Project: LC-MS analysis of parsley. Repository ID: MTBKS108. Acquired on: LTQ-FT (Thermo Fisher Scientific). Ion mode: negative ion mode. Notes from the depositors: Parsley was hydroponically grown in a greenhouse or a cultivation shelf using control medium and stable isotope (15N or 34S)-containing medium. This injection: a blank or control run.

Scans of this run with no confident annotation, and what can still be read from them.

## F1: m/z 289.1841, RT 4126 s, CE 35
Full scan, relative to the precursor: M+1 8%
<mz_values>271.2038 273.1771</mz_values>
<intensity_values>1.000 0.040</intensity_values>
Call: Tentative composition C15H29O3S-. A better scan would help confirm this. Some main peaks are unassigned, so the spectrum may be mixed.

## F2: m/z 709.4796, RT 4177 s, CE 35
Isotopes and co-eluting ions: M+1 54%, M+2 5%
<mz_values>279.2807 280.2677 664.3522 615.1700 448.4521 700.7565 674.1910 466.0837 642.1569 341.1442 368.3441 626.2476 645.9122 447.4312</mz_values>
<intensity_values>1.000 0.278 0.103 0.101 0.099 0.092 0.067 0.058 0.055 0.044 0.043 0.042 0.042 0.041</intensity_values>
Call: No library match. Ranked ion formulas (unconfirmed): C42H65N2O7-, score 0.08.

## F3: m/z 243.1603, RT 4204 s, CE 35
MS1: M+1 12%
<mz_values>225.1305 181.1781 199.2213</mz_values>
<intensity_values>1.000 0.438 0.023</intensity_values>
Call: Tentative composition C13H23O4-. Some main peaks are unassigned, so the spectrum may be mixed.

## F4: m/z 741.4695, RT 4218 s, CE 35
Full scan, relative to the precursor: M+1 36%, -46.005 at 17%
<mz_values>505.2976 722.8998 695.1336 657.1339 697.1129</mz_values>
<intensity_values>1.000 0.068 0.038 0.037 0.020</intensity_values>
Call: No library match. Ranked ion formulas (unconfirmed): C42H65N2O9-, score 0.20.

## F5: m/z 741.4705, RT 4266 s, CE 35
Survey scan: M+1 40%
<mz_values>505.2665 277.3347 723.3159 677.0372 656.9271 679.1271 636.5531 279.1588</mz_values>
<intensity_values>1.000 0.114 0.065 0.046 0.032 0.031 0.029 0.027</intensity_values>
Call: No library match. Ranked ion formulas (unconfirmed): C42H65N2O9-, score 0.09.

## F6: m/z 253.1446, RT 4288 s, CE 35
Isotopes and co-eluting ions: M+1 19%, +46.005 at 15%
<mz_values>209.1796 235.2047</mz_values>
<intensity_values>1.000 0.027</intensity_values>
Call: The ion is C14H21O4-. A better scan would help confirm this. Some main peaks are unassigned, so the spectrum may be mixed.

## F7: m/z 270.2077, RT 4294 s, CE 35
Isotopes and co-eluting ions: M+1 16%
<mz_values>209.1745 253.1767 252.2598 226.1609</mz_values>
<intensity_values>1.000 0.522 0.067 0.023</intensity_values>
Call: Tentative composition C15H28NO3-. Some main peaks are unassigned, so the spectrum may be mixed.

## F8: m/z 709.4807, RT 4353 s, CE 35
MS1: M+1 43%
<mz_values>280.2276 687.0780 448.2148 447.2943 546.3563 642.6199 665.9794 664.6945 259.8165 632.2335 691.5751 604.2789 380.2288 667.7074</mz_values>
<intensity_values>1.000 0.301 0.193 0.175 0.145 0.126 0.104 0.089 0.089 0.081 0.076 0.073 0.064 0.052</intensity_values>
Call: Tentative composition C40H70O8P-. A better scan would help confirm this. Some main peaks are unassigned, so the spectrum may be mixed.

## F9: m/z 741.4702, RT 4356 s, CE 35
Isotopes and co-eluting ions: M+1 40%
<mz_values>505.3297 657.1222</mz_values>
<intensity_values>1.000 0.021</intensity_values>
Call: Tentatively the lipid PA 36:4 (C39H69O8P, [M+HCOO]-). Another ion of the same compound would help confirm this. (p = 0.66).
Fragment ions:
  505.3297 = C26H50O7P-

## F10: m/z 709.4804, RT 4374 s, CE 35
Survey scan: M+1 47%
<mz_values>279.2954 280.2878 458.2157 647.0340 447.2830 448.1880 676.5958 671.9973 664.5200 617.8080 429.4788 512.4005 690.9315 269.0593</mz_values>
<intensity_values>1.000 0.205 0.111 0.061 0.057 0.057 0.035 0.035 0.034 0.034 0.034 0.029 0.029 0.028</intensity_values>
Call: Tentative composition C40H70O8P-. A better scan would help confirm this. Some main peaks are unassigned, so the spectrum may be mixed.

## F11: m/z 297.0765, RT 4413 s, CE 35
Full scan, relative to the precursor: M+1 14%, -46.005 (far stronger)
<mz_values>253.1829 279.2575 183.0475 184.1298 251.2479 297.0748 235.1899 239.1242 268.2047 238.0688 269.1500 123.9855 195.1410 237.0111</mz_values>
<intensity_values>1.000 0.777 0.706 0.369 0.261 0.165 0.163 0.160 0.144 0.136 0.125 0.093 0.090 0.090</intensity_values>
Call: Tentative composition C17H13O5-. A better scan would help confirm this. Some main peaks are unassigned, so the spectrum may be mixed.

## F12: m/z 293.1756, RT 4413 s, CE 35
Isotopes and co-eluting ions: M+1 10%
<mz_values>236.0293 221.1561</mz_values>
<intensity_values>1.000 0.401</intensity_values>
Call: Tentative composition C17H25O4-. Some main peaks are unassigned, so the spectrum may be mixed.

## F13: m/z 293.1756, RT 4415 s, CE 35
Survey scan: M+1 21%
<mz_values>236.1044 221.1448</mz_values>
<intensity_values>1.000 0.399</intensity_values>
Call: The ion is C17H25O4-. (p = 0.97).
Fragment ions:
  236.1044 = C13H16O4-•

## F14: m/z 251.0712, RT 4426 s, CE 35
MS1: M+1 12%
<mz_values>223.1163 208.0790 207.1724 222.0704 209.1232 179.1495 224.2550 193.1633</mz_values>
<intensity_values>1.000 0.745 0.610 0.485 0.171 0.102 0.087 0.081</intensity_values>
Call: Tentative composition C16H11O3-. A better scan would help confirm this.

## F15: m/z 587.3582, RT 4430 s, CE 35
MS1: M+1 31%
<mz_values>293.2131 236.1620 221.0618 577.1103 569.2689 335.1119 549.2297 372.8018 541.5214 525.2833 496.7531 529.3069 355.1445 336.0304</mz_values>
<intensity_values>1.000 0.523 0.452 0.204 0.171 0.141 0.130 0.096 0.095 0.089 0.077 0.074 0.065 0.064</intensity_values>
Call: Tentative composition C34H51O8-. (p = 0.67).
Fragment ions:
  293.2131 = C18H29O3-
  221.0618 = C15H9O2-

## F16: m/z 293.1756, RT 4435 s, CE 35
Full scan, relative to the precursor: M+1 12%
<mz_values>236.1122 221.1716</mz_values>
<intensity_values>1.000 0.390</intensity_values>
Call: Tentative composition C17H25O4-. A better scan would help confirm this. Some main peaks are unassigned, so the spectrum may be mixed.

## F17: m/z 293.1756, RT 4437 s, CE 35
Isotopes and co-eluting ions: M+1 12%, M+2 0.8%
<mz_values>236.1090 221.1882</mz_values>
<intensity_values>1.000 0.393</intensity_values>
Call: Tentative composition C17H25O4-. Some main peaks are unassigned, so the spectrum may be mixed.

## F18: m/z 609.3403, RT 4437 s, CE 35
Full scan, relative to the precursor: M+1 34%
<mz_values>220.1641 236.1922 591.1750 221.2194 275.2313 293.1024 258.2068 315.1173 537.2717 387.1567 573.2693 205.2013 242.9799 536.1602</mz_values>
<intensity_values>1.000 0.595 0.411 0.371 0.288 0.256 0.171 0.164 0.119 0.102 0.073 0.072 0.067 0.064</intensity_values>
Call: Tentative composition C34H50NaO8-. Another ion of the same compound would help confirm this. Some main peaks are unassigned, so the spectrum may be mixed.

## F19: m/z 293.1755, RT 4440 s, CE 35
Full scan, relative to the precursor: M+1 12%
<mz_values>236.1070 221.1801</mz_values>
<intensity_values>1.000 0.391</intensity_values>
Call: Tentative composition C17H25O4-.

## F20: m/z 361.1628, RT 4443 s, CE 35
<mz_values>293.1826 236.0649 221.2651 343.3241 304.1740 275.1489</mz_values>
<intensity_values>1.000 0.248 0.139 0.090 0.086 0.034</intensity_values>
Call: Tentative composition C18H26NaO6-. Another ion of the same compound would help confirm this. Some main peaks are unassigned, so the spectrum may be mixed.

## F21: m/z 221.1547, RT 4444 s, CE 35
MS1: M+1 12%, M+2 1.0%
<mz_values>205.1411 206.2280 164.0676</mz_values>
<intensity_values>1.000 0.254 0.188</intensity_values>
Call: Tentative composition C14H21O2-. A better scan would help confirm this. Some main peaks are unassigned, so the spectrum may be mixed.

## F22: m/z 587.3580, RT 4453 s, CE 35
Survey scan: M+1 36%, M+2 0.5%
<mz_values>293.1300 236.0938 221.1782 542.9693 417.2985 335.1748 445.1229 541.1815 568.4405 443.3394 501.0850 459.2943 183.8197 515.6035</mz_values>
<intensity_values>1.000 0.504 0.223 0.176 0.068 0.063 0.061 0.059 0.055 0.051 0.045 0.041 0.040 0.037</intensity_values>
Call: Tentative composition C34H51O8-. A better scan would help confirm this. Some main peaks are unassigned, so the spectrum may be mixed.

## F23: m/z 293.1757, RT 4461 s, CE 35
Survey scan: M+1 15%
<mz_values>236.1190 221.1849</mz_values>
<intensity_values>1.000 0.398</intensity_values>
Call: Tentative composition C17H25O4-. A better scan would help confirm this.

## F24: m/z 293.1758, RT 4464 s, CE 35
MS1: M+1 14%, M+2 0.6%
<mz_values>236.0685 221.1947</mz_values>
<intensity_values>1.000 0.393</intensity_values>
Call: Tentative composition C17H25O4-. A better scan would help confirm this. Some main peaks are unassigned, so the spectrum may be mixed.

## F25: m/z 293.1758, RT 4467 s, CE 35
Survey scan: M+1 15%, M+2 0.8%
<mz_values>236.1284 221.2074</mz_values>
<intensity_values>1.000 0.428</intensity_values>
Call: Tentative composition C17H25O4-. A better scan would help confirm this. Some main peaks are unassigned, so the spectrum may be mixed.

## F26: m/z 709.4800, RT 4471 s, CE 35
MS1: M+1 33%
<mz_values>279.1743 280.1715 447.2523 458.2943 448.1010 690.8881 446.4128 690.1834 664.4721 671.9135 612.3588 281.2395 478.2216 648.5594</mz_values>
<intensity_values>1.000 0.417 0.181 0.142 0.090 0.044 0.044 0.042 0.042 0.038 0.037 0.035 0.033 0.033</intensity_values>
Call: Tentatively CCCCCC=CCC=CCCCCCCCC(=O)OCC(COP(=O)(O)OC)OC(=O)CCCCCCCC=CCC=CCCCCC or a related isomer (C40H71O8P, [M-H]-). A better scan would help confirm this. (p = 0.69).
Candidates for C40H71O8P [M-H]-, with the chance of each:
  CCCCC=CCC=CCCCCCCCC(=O)OCC(COP(=O)(O)OCC)OC(=O)CCCCCCCC=CCC=CCCCCC (0.09)
  CCCCCC=CCC=CCCCCCCCC(=O)OCC(COP(=O)(O)OC)OC(=O)CCCCCCCC=CCC=CCCCCC (0.04)
  CCCC=CCC=CCCCCCCCC(=O)OCC(COP(=O)(O)OCCC)OC(=O)CCCCCCCC=CCC=CCCCCC (0.03)
  not listed (0.84)
Fragment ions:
  458.2943 = C28H43O3P-•
  447.2523 = C22H40O7P-

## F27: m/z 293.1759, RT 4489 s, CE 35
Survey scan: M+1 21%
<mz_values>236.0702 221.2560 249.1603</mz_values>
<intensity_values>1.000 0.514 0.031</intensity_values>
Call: Tentative composition C17H25O4-. Some main peaks are unassigned, so the spectrum may be mixed.

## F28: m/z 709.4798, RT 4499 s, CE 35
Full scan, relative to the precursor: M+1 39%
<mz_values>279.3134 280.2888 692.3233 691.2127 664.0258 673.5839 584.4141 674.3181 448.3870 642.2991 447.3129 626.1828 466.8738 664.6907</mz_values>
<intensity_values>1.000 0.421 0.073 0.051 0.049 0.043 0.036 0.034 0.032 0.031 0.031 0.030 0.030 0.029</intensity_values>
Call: The ion is C40H70O8P-. A better scan would help confirm this. Some main peaks are unassigned, so the spectrum may be mixed.

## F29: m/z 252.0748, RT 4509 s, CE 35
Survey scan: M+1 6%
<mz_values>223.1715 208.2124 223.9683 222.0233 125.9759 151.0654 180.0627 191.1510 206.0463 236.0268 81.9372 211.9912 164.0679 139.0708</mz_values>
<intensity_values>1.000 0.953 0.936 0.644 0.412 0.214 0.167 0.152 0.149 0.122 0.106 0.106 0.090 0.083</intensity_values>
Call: Tentative composition C16H11O3-. The selected precursor is its M+1 isotope peak.
